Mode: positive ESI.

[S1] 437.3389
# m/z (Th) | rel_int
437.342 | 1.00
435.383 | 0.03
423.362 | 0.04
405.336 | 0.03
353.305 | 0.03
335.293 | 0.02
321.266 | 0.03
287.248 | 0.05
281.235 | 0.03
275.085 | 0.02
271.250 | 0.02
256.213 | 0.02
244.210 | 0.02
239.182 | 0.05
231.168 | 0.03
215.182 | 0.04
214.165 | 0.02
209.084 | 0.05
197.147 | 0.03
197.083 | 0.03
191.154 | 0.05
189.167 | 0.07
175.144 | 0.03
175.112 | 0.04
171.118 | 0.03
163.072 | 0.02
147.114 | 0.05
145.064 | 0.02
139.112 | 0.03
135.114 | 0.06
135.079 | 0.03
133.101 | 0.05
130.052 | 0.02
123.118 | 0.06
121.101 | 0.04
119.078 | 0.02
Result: Best ion formula, uncertain: C30H45O2+. A better scan would help confirm this. It comes off at 7.9 min.

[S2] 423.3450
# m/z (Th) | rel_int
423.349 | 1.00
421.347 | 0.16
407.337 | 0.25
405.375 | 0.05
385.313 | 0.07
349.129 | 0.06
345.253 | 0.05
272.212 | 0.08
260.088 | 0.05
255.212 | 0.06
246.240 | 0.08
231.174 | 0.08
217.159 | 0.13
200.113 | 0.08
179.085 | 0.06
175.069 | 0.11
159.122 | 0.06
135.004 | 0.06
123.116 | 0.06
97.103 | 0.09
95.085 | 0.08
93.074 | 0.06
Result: By mass alone: 123.116 C9H15+, 95.085 C7H11+. It comes off at 7.7 min.

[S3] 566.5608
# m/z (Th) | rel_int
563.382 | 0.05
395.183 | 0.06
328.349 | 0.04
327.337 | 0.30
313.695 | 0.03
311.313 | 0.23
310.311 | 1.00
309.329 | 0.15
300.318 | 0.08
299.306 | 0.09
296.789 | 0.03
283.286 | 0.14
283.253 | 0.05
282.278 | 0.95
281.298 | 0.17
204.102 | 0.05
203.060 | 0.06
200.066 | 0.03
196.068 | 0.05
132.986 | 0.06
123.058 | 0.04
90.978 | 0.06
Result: Formula candidates: C35H72N3O2+ (score 0.17, explains 51%). It comes off at 9.0 min.

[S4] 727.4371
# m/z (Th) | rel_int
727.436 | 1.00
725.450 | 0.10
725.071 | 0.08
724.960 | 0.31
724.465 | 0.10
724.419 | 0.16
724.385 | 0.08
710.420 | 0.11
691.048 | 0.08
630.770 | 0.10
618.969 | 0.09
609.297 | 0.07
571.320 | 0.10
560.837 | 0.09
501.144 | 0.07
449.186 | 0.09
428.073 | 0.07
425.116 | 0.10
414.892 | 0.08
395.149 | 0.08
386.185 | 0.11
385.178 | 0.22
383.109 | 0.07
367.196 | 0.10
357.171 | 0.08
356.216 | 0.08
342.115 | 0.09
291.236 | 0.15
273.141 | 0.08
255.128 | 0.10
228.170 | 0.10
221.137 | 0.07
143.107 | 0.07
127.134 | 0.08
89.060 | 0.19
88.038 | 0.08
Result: By mass alone: 89.060 C4H9O2+, 88.038 C3H6NO2+. It comes off at 6.1 min.

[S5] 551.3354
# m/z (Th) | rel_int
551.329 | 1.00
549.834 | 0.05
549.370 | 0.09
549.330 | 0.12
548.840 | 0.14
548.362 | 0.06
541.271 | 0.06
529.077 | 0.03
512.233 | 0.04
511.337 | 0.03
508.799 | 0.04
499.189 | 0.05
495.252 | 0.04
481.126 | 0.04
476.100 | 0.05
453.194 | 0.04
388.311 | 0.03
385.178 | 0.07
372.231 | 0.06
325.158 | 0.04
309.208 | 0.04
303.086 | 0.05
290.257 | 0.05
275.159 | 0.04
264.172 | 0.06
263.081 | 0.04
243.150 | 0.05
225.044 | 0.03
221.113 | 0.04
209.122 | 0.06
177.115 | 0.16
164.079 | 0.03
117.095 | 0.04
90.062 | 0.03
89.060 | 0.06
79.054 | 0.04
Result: By mass alone: 89.060 C4H9O2+, 79.054 C6H7+. It comes off at 6.1 min.

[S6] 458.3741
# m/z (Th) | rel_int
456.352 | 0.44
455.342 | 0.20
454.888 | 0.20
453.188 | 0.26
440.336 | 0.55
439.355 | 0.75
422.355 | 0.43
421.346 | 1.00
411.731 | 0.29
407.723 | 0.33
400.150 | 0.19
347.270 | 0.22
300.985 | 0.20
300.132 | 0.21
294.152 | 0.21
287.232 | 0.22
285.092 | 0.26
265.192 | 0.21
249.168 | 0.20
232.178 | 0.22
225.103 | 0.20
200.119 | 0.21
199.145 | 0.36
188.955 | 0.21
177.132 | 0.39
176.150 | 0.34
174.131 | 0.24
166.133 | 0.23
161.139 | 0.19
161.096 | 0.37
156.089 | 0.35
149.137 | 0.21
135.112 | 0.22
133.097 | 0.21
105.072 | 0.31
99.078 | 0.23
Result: By mass alone: 166.133 C9H16N3+, 161.139 C6H17N4O+, 135.112 C5H15N2O2+, 133.097 C5H13N2O2+. It comes off at 7.2 min.
